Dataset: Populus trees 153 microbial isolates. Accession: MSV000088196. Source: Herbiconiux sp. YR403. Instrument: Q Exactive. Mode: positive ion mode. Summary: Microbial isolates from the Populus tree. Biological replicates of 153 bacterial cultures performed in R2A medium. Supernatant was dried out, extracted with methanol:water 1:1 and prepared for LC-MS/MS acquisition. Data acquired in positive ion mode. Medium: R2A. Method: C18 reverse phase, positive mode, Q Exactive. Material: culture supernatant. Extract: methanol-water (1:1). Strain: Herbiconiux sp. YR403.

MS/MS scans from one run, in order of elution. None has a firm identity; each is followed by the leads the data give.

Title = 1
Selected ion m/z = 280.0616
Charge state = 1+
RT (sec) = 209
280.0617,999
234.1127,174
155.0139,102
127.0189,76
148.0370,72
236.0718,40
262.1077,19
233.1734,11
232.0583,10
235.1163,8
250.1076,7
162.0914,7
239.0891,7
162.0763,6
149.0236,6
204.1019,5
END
Likely formula C11H15NO4S ([M+Na]+, ion C11H15NNaO4S+). Class: Carboxylic acids and derivatives.
Annotated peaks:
280.0617 precursor
236.0718 C10H15NNaO2S+
232.0583 C10H11NNaO4+
162.0914 C10H12NO+
155.0139 C5H8NaO2S+
148.0370 C6H7NNaO2+

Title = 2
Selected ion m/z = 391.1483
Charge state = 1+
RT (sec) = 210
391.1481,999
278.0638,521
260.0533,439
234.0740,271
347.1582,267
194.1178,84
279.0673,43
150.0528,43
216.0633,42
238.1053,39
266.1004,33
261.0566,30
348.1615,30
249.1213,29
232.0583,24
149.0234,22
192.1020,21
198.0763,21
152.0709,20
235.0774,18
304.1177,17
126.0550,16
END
Tentative composition C17H24N2NaO7+. This ion alone may not settle the call.
Annotated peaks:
391.1481 precursor
347.1582 C16H24N2NaO5+
278.0638 C11H13NNaO6+
266.1004 C11H17NNaO5+
260.0533 C11H11NNaO5+
249.1213 C11H18N2NaO3+
238.1053 C10H17NNaO4+
234.0740 C10H13NNaO4+
232.0583 C10H11NNaO4+
216.0633 C10H11NNaO3+
194.1178 C11H16NO2+
150.0528 C6H9NNaO2+
149.0234 C8H5O3+

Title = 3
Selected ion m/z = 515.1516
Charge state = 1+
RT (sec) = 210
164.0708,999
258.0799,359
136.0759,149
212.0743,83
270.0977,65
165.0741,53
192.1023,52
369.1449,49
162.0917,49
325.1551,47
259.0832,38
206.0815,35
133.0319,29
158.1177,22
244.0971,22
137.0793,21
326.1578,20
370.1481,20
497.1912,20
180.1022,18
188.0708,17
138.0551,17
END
Tentative composition C25H28ClN4O4S+.
Annotated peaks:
369.1449 C23H26ClS+
325.1551 C19H21N2O3+
212.0743 C10H14NO2S+
192.1023 C11H14NO2+
164.0708 C9H10NO2+
162.0917 C10H12NO+
136.0759 C8H10NO+

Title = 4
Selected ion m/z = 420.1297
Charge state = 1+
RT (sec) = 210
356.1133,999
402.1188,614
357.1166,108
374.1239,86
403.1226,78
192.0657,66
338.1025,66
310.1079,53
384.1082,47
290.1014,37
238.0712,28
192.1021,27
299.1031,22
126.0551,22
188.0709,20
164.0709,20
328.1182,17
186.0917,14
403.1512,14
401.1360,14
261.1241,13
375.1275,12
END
Likely formula C20H21NO9 ([M+H]+, ion C20H22NO9+).
Annotated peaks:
402.1188 C20H20NO8+
384.1082 C20H18NO7+
374.1239 C19H20NO7+
356.1133 C19H18NO6+
338.1025 C19H16NO5+
310.1079 C18H16NO4+
192.0657 C10H10NO3+

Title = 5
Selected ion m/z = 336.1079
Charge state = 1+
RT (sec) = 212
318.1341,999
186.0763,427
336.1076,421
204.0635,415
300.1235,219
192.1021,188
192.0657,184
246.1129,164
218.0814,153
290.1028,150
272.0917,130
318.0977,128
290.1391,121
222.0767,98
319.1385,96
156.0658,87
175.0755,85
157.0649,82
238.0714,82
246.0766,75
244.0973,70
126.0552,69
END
Likely formula C16H17NO7 ([M+H]+, ion C16H18NO7+). Class: Carboxylic acids and derivatives. A better scan would help confirm this.
Annotated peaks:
336.1076 precursor
318.0977 C16H16NO6+
290.1028 C15H16NO5+
272.0917 C15H14NO4+
246.1129 C14H16NO3+
246.0766 C13H12NO4+
244.0973 C14H14NO3+
238.0714 C11H12NO5+
222.0767 C11H12NO4+
218.0814 C12H12NO3+
192.1021 C11H14NO2+
192.0657 C10H10NO3+
186.0763 C8H12NO4+
175.0755 C11H11O2+
157.0649 C11H9O+
156.0658 C7H10NO3+

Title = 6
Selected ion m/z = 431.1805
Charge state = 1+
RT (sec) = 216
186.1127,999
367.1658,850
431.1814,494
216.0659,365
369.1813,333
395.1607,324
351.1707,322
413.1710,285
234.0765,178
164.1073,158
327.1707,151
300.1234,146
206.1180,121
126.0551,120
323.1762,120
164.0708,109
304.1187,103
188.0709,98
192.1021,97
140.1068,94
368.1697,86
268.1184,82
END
Tentative composition C22H27N2O7+.
Annotated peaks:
431.1814 precursor
413.1710 C22H25N2O6+
395.1607 C22H23N2O5+
369.1813 C21H25N2O4+
367.1658 C21H23N2O4+
351.1707 C21H23N2O3+
327.1707 C19H23N2O3+
323.1762 C20H23N2O2+
304.1187 C16H18NO5+
300.1234 C17H18NO4+
268.1184 C13H18NO5+
234.0765 C12H12NO4+
216.0659 C12H10NO3+
206.1180 C12H16NO2+
192.1021 C11H14NO2+
188.0709 C11H10NO2+
186.1127 C9H16NO3+
164.1073 C10H14NO+
164.0708 C9H10NO2+
140.1068 C8H14NO+

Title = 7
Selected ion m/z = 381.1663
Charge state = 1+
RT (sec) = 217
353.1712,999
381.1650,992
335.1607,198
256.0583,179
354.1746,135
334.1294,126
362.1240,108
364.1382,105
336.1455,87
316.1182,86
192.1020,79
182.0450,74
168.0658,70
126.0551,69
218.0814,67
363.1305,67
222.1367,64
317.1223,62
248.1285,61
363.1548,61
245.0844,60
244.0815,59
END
Tentative composition C18H25N2O7+.
Annotated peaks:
381.1650 precursor
364.1382 C18H22NO7+
363.1548 C18H23N2O6+
353.1712 C17H25N2O6+
336.1455 C17H22NO6+
335.1607 C17H23N2O5+
334.1294 C17H20NO6+
316.1182 C17H18NO5+
256.0583 C11H12O7+•
248.1285 C14H18NO3+
244.0815 C10H14NO6+
218.0814 C12H12NO3+
192.1020 C11H14NO2+
182.0450 C8H8NO4+
168.0658 C8H10NO3+

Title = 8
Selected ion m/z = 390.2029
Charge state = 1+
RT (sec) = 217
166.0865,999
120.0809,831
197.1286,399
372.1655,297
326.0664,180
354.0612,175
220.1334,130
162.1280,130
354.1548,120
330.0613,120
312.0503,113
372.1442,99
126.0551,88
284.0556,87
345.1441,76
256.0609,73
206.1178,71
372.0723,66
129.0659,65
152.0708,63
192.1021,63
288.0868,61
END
Likely formula C20H27N3O5 ([M+H]+, ion C20H28N3O5+).
Annotated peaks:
345.1441 C18H21N2O5+
288.0868 C15H14NO5+
220.1334 C13H18NO2+
206.1178 C12H16NO2+
197.1286 C10H17N2O2+
192.1021 C11H14NO2+
166.0865 C9H12NO2+
162.1280 C11H16N+
152.0708 C8H10NO2+
129.0659 C5H9N2O2+
120.0809 C8H10N+

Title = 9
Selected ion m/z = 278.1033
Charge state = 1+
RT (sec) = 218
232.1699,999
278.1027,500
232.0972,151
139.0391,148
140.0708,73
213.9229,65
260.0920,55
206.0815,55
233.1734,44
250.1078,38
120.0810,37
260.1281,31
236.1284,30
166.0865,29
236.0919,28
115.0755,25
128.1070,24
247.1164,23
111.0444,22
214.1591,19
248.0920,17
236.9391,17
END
Tentative composition C14H16NO5+. Possibly formed in the source. Much of the strong signal is not assigned to this ion.

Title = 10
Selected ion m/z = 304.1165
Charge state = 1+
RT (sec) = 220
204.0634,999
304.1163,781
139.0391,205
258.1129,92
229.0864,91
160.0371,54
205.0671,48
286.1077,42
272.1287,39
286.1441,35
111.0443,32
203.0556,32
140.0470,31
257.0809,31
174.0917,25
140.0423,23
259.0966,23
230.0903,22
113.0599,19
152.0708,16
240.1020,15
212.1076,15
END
Small ions: 139.0391 C7H7O3+. Candidate ion formulas, none certain: C9H23NO8P+, score 0.13.

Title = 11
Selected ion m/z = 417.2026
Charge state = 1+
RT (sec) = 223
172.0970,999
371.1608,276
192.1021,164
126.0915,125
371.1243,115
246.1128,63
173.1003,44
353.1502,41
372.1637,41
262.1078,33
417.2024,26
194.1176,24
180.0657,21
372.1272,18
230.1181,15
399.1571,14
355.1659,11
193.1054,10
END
Neutral losses: C2H6O to 371.1608. Candidate ion formulas, none certain: C22H29N2O6+, score 0.77. If right, neutral C22H28N2O6, [M+H]+. Assuming C22H29N2O6+: assigned ions: 371.1608 C20H23N2O5+, 353.1502 C20H21N2O4+, 246.1128 C14H16NO3+, 192.1021 C11H14NO2+, 172.0970 C8H14NO3+, 126.0915 C7H12NO+.

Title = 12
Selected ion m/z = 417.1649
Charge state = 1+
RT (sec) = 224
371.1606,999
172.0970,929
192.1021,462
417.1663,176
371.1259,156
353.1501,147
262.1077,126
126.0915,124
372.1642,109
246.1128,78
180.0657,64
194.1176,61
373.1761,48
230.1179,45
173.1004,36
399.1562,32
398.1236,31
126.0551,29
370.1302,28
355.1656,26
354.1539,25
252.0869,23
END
Tentative composition C21H25N2O7+.
Annotated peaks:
417.1663 precursor
373.1761 C20H25N2O5+
371.1606 C20H23N2O5+
353.1501 C20H21N2O4+
262.1077 C14H16NO4+
246.1128 C14H16NO3+
230.1179 C14H16NO2+
194.1176 C11H16NO2+
192.1021 C11H14NO2+
180.0657 C9H10NO3+
172.0970 C8H14NO3+
126.0915 C7H12NO+

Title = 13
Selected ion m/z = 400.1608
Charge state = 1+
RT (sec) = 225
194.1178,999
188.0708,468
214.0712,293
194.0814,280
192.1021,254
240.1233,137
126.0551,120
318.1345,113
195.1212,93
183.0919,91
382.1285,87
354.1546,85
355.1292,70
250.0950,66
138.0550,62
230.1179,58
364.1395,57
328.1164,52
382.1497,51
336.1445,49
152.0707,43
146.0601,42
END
Tentative composition C18H26NO9+.
Annotated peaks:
382.1497 C18H24NO8+
364.1395 C18H22NO7+
354.1546 C17H24NO7+
336.1445 C17H22NO6+
318.1345 C17H20NO5+
240.1233 C12H18NO4+
230.1179 C14H16NO2+
214.0712 C9H12NO5+
194.1178 C11H16NO2+
194.0814 C10H12NO3+
192.1021 C11H14NO2+
188.0708 C11H10NO2+
152.0707 C8H10NO2+
146.0601 C9H8NO+
138.0550 C7H8NO2+

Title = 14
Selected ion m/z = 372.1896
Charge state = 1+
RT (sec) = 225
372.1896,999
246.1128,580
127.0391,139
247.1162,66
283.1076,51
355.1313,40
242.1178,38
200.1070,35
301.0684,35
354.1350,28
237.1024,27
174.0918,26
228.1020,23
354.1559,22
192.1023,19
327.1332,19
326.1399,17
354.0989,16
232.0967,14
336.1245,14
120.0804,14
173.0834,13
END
Likely formula C18H27N3O4 ([M+Na]+, ion C18H27N3NaO4+). This ion alone may not settle the call.
Annotated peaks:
372.1896 precursor
246.1128 C14H16NO3+
242.1178 C15H16NO2+
237.1024 C15H13N2O+
200.1070 C13H14NO+
174.0918 C11H12NO+
127.0391 C6H7O3+

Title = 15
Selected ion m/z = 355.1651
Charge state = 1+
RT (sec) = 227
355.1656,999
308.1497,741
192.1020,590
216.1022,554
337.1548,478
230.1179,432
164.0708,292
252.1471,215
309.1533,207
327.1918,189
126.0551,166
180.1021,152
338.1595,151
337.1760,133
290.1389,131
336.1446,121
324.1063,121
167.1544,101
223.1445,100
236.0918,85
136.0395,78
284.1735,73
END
Tentative composition C20H23N2O4+.
Annotated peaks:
355.1656 precursor
337.1548 C20H21N2O3+
290.1389 C16H20NO4+
236.0918 C12H14NO4+
230.1179 C14H16NO2+
223.1445 C12H19N2O2+
216.1022 C13H14NO2+
192.1020 C11H14NO2+
180.1021 C10H14NO2+
164.0708 C9H10NO2+
136.0395 C7H6NO2+

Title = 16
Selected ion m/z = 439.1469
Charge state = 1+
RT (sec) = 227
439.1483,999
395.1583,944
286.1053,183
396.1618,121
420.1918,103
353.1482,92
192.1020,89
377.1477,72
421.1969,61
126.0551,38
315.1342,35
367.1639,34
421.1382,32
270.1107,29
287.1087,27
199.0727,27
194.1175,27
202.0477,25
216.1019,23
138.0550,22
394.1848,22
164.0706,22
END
Likely formula C21H24N2O7 ([M+Na]+, ion C21H24N2NaO7+). This ion alone may not settle the call.
Annotated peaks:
439.1483 precursor
395.1583 C20H24N2NaO5+
377.1477 C20H22N2NaO4+
353.1482 C18H22N2NaO4+
286.1053 C14H17NNaO4+
192.1020 C11H14NO2+

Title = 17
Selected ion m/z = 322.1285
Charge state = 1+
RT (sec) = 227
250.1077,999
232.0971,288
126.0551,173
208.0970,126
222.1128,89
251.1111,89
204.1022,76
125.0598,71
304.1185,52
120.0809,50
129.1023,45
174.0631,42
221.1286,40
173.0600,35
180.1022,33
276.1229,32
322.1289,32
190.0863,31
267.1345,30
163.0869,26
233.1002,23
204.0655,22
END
Likely formula C16H19NO6 ([M+H]+, ion C16H20NO6+).
Annotated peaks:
322.1289 precursor
304.1185 C16H18NO5+
250.1077 C13H16NO4+
232.0971 C13H14NO3+
222.1128 C12H16NO3+
208.0970 C11H14NO3+
204.1022 C12H14NO2+
125.0598 C7H9O2+
120.0809 C8H10N+

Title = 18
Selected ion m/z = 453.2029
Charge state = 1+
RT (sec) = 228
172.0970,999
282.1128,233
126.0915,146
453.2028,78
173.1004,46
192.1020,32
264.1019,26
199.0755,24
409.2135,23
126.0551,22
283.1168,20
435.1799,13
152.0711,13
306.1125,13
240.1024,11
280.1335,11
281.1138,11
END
Tentative composition C25H29N2O6+.
Annotated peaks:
453.2028 precursor
282.1128 C17H16NO3+
172.0970 C8H14NO3+
126.0915 C7H12NO+

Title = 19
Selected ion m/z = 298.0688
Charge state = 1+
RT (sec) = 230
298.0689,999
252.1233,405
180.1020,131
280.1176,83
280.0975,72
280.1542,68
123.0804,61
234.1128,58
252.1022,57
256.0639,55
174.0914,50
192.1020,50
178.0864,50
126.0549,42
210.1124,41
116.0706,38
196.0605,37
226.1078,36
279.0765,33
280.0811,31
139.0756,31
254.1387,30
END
Small ions: 123.0804 C8H11O+, 116.0706 C5H10NO2+.

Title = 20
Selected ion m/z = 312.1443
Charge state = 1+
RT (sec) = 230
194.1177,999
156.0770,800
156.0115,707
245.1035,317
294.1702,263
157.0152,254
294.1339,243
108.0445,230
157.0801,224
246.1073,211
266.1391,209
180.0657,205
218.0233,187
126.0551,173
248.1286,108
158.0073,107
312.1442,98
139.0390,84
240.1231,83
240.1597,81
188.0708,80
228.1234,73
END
Likely formula C15H21NO6 ([M+H]+, ion C15H22NO6+).

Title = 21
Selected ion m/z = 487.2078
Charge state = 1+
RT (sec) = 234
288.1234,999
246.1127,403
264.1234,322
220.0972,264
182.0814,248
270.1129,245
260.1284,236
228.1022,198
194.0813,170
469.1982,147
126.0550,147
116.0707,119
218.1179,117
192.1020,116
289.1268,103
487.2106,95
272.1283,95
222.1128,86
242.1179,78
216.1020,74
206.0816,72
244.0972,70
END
Tentative composition C25H31N2O8+.
Annotated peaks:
487.2106 precursor
469.1982 C25H29N2O7+
288.1234 C16H18NO4+
272.1283 C16H18NO3+
270.1129 C16H16NO3+
264.1234 C14H18NO4+
260.1284 C15H18NO3+
246.1127 C14H16NO3+
244.0972 C14H14NO3+
242.1179 C15H16NO2+
228.1022 C14H14NO2+
222.1128 C12H16NO3+
220.0972 C12H14NO3+
218.1179 C13H16NO2+
216.1020 C13H14NO2+
206.0816 C11H12NO3+
194.0813 C10H12NO3+
192.1020 C11H14NO2+
182.0814 C9H12NO3+
116.0707 C5H10NO2+

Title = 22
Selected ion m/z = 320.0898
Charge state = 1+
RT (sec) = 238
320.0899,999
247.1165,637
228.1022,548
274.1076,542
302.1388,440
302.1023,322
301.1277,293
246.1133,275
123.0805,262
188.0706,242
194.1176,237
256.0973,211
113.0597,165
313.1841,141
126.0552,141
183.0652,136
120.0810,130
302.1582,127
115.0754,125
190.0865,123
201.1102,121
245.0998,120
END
Small ions: 123.0805 C8H11O+, 120.0810 C8H10N+, 115.0754 C6H11O2+, 113.0597 C6H9O2+. Commonly read as 120.0810 (phenylalanine immonium), though other structures fit.
